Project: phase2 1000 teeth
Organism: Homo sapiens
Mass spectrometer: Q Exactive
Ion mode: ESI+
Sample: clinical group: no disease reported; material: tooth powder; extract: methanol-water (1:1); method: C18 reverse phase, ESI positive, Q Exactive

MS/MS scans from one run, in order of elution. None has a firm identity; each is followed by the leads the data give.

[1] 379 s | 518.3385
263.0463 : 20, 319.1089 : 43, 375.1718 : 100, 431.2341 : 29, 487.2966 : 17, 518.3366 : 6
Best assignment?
Precursor loses CH5N to 487.2966. Formula candidates: C30H49NO4P+ 0.37.

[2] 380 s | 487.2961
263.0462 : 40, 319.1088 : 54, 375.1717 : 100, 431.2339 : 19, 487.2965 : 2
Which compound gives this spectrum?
[M+H]+ of C29H43O4P; best candidate, uncertain: CC(C)(C)c1cc2c(c(C(C)(C)C)c1)OP(=O)(O)Oc1c(cc(C(C)(C)C)cc1C(C)(C)C)C2. Likely class: Organic phosphoric acids and derivatives. Confidence 0.54.
Fragment ions: 263.0462 C13H12O4P+ | 319.1088 C17H20O4P+ | 375.1717 C21H28O4P+ | 431.2339 C25H36O4P+ | 487.2965 precursor
Candidates for C29H43O4P [M+H]+, with the chance of each: CC(C)(C)c1cc2c(c(C(C)(C)C)c1)OP(=O)(O)Oc1c(cc(C(C)(C)C)cc1C(C)(C)C)C2 0.54 | CC(C)(C)c1ccc2c(C(C)(C)C)c1Cc1c(C(C)(C)C)ccc(c1C(C)(C)C)OP(=O)(O)O2 0.04 | COP1(=O)Oc2c(cc(C(C)(C)C)cc2C(C)(C)C)-c2cc(C(C)(C)C)cc(C(C)(C)C)c2O1 0.04 | CC(C)(C)c1cc2c(c(C(C)(C)C)c1)Cc1c(cc(C(C)(C)C)cc1C(C)(C)C)OP(=O)(O)O2 0.04 | none of these 0.34

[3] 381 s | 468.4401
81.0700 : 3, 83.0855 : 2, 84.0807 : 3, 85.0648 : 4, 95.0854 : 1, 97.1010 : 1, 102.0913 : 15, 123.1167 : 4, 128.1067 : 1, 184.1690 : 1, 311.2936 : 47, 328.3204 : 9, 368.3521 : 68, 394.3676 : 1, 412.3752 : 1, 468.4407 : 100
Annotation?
[M+H]+ of C29H57NO3; probably CCCCCCCCCCCCCCCCCC(=O)OCCN1C(C)(C)CC(O)CC1(C)C or a near isomer. Likely class: Fatty Acyls. Confidence 0.71.
Fragment ions: 81.0700 C6H9+ | 84.0807 C5H10N+ | 85.0648 C5H9O+ | 102.0913 C5H12NO+ | 123.1167 C9H15+ | 311.2936 C20H39O2+ | 328.3204 C20H42NO2+ | 368.3521 C23H46NO2+ | 468.4407 precursor
Candidates for C29H57NO3 [M+H]+, with the chance of each: CCCCCCCCCCCCCCCCCC(=O)OCCN1C(C)(C)CC(O)CC1(C)C 0.71 | none of these 0.29

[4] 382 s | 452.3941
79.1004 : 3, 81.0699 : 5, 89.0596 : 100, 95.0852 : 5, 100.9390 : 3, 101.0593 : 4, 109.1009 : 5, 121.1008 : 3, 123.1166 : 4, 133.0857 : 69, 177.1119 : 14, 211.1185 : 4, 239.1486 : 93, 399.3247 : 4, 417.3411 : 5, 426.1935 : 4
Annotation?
[M+NH4]+ of C24H50O6; probably CCCCCCCCCCCCCCOCCOCCOCCOCCOCCO or a near isomer. Likely class: Organooxygen compounds. Confidence 0.73.
Fragment ions: 81.0699 C6H9+ | 95.0852 C7H11+ | 101.0593 C5H9O2+ | 109.1009 C8H13+ | 239.1486 C10H23O6+
Candidates for C24H50O6 [M+NH4]+, with the chance of each: CCCCCCCCCCCCCCOCCOCCOCCOCCOCCO 0.73 | none of these 0.27

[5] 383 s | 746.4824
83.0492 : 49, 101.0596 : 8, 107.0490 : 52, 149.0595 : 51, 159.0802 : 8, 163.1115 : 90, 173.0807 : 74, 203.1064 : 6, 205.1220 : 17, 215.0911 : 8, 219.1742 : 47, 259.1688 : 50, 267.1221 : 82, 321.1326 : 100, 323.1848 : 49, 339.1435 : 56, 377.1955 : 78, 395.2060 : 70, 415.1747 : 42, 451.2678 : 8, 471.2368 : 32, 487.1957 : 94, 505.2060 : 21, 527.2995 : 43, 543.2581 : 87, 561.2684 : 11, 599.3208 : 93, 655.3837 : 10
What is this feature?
Likely formula C42H64O10 ([M+NH4]+, ion C42H68NO10+). Likely class: Benzene and substituted derivatives. Confidence 0.88.
Fragment ions: 83.0492 C5H7O+ | 101.0596 C5H9O2+ | 107.0490 C7H7O+ | 149.0595 C9H9O2+ | 159.0802 C11H11O+ | 163.1115 C11H15O+ | 173.0807 C8H13O4+ | 203.1064 C13H15O2+ | 205.1220 C13H17O2+ | 215.0911 C10H15O5+ | 219.1742 C15H23O+ | 259.1688 C17H23O2+ | 267.1221 C14H19O5+ | 321.1326 C17H21O6+ | 323.1848 C18H27O5+ | 339.1435 C17H23O7+ | 377.1955 C21H29O6+ | 395.2060 C21H31O7+ | 415.1747 C23H27O7+ | 451.2678 C25H39O7+ | 471.2368 C27H35O7+ | 505.2060 C26H33O10+ | 527.2995 C31H43O7+ | 561.2684 C30H41O10+
Candidates for C42H64O10 [M+NH4]+, with the chance of each: CC(C)(C)c1cc(CCC(=O)OCC(CO)(COC(=O)CCO)COC(=O)CCc2cc(C(C)(C)C)c(O)c(C(C)(C)C)c2)cc(C(C)(C)C)c1O (in silico) 0.06 | CC(C)(C)c1cc(CCC(=O)OCC(CO)(COCCC(=O)O)COC(=O)CCc2cc(C(C)(C)C)c(O)c(C(C)(C)C)c2)cc(C(C)(C)C)c1O (in silico) 0.06 | none of these 0.88

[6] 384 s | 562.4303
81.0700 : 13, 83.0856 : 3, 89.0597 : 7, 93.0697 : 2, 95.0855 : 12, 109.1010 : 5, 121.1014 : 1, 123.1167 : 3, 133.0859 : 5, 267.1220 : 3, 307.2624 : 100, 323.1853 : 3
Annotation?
[M+NH4]+ of C30H56O8; a weak lead is CCCCCC=CCC=CCCCCCCCC(=O)OCCOCCOCCOCCOCCOCCO or something close to it. Likely class: Fatty Acyls. Confidence 0.65.
Fragment ions: 81.0700 C6H9+ | 95.0855 C7H11+ | 109.1010 C8H13+ | 307.2624 C20H35O2+
Candidates for C30H56O8 [M+NH4]+, with the chance of each: CCCCCC=CCC=CCCCCCCCC(=O)OCCOCCOCCOCCOCCOCCO 0.65 | none of these 0.35

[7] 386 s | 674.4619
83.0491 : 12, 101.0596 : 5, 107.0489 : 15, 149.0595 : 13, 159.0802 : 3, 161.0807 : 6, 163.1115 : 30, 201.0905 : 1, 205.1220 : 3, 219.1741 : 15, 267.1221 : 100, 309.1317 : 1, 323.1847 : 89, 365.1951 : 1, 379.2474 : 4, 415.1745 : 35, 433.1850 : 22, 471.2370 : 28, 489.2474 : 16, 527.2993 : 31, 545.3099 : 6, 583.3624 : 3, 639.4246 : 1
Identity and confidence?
[M+NH4]+ of C39H60O8, probably CC(C)(C)c1cc(CCC(=O)OCC(CO)(CO)COC(=O)CCc2cc(C(C)(C)C)c(O)c(C(C)(C)C)c2)cc(C(C)(C)C)c1O. Likely class: Benzene and substituted derivatives. Confidence 0.77.
Fragment ions: 83.0491 C5H7O+ | 101.0596 C5H9O2+ | 107.0489 C7H7O+ hydroxybenzyl | 149.0595 C9H9O2+ | 161.0807 C7H13O4+ | 163.1115 C11H15O+ | 219.1741 C15H23O+ (piece *Cc1cc(C(C)(C)C)c(O)c(C(C)(C)C)c1) | 267.1221 C14H19O5+ | 323.1847 C18H27O5+ | 379.2474 C22H35O5+ | 433.1850 C23H29O8+ | 489.2474 C27H37O8+ | 545.3099 C31H45O8+
Candidates for C39H60O8 [M+NH4]+, with the chance of each: CC(C)(C)c1cc(CCC(=O)OCC(CO)(CO)COC(=O)CCc2cc(C(C)(C)C)c(O)c(C(C)(C)C)c2)cc(C(C)(C)C)c1O 0.77 | none of these 0.23

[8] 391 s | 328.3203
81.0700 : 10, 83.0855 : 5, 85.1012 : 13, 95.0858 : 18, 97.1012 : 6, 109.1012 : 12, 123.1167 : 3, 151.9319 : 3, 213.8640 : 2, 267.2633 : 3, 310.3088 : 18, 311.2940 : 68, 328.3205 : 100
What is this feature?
[M+H]+ of C20H41NO2; probably NAE 18:0, CCCCCCCCCCCCCCCCCC(=O)NCCO or a near isomer. Likely class: Organonitrogen compounds. Confidence 0.82.
Fragment ions: 81.0700 C6H9+ | 83.0855 C6H11+ | 85.1012 C6H13+ | 95.0858 C7H11+ | 97.1012 C7H13+ | 109.1012 C8H13+ | 123.1167 C9H15+ | 310.3088 C20H40NO+ | 311.2940 C20H39O2+ | 328.3205 precursor
Candidates for C20H41NO2 [M+H]+, with the chance of each: NAE 18:0, CCCCCCCCCCCCCCCCCC(=O)NCCO 0.82 | none of these 0.18

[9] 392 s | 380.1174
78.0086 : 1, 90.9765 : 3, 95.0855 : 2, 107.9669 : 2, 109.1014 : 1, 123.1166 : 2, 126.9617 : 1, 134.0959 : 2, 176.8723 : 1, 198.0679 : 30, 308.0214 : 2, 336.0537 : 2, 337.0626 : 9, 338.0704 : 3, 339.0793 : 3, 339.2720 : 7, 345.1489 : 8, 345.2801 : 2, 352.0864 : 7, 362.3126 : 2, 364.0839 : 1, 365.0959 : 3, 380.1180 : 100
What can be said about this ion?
Precursor loses C2H4 to 352.0864. Fragments with one fitting formula: 134.0959 C9H12N+, 123.1166 C9H15+, 95.0855 C7H11+. Formula candidates: C14H22NO11+ 0.30; C20H24Cl2NO2+ 0.24.

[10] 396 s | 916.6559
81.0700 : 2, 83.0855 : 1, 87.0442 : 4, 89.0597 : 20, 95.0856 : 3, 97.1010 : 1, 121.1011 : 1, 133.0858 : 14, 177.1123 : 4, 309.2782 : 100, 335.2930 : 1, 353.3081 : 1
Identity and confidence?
[M+NH4]+ of C46H90O16; probably CCCCCCCCC=CCCCCCCCC(=O)OCCOCCOCCOCCOCCOCCOCCOCCOCCOCCOCCOCCOCCOCCO or a near isomer. Confidence 0.75.
Fragment ions: 89.0597 C4H9O2+ | 133.0858 C6H13O3+ | 309.2782 C20H37O2+
Candidates for C46H90O16 [M+NH4]+, with the chance of each: CCCCCCCCC=CCCCCCCCC(=O)OCCOCCOCCOCCOCCOCCOCCOCCOCCOCCOCCOCCOCCOCCO 0.75 | none of these 0.25

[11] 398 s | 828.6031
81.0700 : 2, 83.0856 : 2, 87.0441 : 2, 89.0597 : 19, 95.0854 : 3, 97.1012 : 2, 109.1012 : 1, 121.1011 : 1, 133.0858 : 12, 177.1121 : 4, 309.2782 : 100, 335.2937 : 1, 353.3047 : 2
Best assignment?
[M+NH4]+ of C42H82O14; a weak lead is CCCCCCCCC=CCCCCCCCC(=O)OCCOCCOCCOCCOCCOCCOCCOCCOCCOCCOCCOCCO or something close to it. Confidence 0.68.
Fragment ions: 89.0597 C4H9O2+ | 133.0858 C6H13O3+ | 309.2782 C20H37O2+
Candidates for C42H82O14 [M+NH4]+, with the chance of each: CCCCCCCCC=CCCCCCCCC(=O)OCCOCCOCCOCCOCCOCCOCCOCCOCCOCCOCCOCCO 0.68 | none of these 0.32

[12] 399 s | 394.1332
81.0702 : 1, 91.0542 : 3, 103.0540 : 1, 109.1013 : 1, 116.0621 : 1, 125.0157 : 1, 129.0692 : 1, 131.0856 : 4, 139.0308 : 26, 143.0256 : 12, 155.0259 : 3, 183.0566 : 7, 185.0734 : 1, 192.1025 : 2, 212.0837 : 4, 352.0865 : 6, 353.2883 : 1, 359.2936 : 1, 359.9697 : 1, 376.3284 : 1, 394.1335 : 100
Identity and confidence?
Precursor loses C3H6 to 352.0865. Fragments with one fitting formula: 131.0856 C10H11+, 91.0542 C7H7+. Formula candidates: C21H26Cl2NO2+ 0.49.

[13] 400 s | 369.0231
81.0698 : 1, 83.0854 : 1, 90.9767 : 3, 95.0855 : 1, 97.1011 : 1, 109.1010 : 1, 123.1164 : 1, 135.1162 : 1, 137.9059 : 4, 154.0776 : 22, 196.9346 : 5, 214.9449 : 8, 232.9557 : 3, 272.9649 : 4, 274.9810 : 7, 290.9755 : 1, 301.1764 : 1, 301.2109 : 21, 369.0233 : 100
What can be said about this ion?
Likely inorganic or metal-containing ion. Confidence 0.80.

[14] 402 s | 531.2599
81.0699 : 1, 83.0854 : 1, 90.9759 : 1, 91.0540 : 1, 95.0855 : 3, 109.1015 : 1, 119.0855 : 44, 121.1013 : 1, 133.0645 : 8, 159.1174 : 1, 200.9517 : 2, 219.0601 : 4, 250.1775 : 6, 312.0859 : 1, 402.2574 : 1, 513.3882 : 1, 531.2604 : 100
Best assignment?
Fragments with one fitting formula: 119.0855 C9H11+, 95.0855 C7H11+.

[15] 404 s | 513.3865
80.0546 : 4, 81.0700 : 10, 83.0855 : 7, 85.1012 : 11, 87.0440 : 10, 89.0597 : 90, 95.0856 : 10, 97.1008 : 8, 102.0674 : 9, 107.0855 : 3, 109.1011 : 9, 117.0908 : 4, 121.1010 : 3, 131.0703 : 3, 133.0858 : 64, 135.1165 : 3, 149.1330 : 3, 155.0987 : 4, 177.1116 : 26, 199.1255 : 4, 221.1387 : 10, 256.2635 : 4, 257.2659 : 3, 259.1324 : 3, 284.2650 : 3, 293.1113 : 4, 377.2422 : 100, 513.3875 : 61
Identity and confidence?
Fragments with one fitting formula: 133.0858 C6H13O3+, 109.1011 C8H13+, 97.1008 C7H13+, 95.0856 C7H11+, 89.0597 C4H9O2+, 87.0440 C4H7O2+, 85.1012 C6H13+, 83.0855 C6H11+, 81.0700 C6H9+. Possible markers: 133.0858 (polyethylene glycol unit), 89.0597 (polyethylene glycol unit).
